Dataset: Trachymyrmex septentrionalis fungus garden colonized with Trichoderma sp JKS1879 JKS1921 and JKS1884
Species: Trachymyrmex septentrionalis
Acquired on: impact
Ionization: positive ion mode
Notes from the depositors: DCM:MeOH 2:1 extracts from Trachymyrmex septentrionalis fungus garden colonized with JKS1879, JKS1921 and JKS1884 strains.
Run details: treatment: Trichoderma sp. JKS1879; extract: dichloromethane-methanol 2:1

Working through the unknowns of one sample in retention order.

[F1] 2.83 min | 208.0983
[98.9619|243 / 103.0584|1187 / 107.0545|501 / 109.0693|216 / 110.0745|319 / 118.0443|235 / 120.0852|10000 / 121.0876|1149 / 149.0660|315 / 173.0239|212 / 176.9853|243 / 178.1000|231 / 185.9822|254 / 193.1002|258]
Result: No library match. Tentative formulas, best first: C8H18NO3S+ (score 0.29, explains 59%).

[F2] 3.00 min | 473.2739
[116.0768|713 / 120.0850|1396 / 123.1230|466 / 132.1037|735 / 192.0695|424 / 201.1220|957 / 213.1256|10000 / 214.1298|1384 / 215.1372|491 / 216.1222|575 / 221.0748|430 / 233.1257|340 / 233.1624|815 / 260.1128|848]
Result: Likely formula C25H36N4O5 ([M+H]+, ion C25H37N4O5+). Class: Polypeptides. Confidence 0.89.
Possible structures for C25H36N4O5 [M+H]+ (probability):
  11% Ile-Phe-Pro-Pro, CCC(C)C(N)C(=O)NC(Cc1ccccc1)C(=O)N1CCCC1C(=O)N1CCCC1C(=O)O
  11% CCC(C)C(NC(=O)C(N)Cc1ccccc1)C(=O)N1CCCC1C(=O)N1CCCC1C(=O)O (in silico)
  9% CC(C)CC(NC(=O)C(N)Cc1ccccc1)C(=O)N1CCCC1C(=O)N1CCCC1C(=O)O (in silico)
  69% none of these

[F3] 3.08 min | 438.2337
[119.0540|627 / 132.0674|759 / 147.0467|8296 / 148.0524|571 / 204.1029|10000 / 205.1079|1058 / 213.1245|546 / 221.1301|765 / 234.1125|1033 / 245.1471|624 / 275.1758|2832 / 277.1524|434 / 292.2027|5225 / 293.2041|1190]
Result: Likely Dicoumaroyl Spermidine, O=C(C=Cc1ccc(O)cc1)NCCCCNCCCNC(=O)C=Cc1ccc(O)cc1 (C25H31N3O4, [M+H]+). Class: Benzene and substituted derivatives. Confidence 0.71.
Possible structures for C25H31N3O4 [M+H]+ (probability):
  71% Dicoumaroyl Spermidine, O=C(C=Cc1ccc(O)cc1)NCCCCNCCCNC(=O)C=Cc1ccc(O)cc1
  7% O=C1CC(c2ccc(O)cc2)NCCCN(C(=O)C=Cc2ccc(O)cc2)CCCCN1
  22% none of these

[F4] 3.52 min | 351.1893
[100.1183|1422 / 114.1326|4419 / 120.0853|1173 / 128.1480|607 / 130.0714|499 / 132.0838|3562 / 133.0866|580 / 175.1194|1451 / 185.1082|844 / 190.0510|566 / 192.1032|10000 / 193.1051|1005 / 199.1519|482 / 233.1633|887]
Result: Ion formula probably C18H27N2O5+. A better scan would help confirm this.

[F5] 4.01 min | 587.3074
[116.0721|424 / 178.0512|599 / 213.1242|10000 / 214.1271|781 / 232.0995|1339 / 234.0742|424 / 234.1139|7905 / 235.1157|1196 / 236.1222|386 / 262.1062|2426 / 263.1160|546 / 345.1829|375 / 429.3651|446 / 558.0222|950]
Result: Likely formula C30H42N4O8 ([M+H]+, ion C30H43N4O8+). This ion alone may not settle the call. Confidence 0.73.

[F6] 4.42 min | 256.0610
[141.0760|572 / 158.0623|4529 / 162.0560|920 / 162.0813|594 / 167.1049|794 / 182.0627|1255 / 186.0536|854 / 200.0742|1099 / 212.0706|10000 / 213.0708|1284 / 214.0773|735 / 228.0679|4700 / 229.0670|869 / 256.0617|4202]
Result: Likely formula C14H9NO4 ([M+H]+, ion C14H10NO4+). Confidence 0.75.

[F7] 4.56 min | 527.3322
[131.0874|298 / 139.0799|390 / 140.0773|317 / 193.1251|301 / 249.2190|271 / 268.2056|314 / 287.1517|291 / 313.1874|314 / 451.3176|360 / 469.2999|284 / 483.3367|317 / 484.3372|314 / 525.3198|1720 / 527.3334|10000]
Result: Ion formula probably C30H48NaO6+. A better scan would help confirm this.

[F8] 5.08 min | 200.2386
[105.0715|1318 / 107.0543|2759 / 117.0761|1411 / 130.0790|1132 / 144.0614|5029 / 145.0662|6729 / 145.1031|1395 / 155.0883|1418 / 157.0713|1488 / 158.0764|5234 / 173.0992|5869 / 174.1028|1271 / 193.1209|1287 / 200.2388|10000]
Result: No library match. No confident formula.
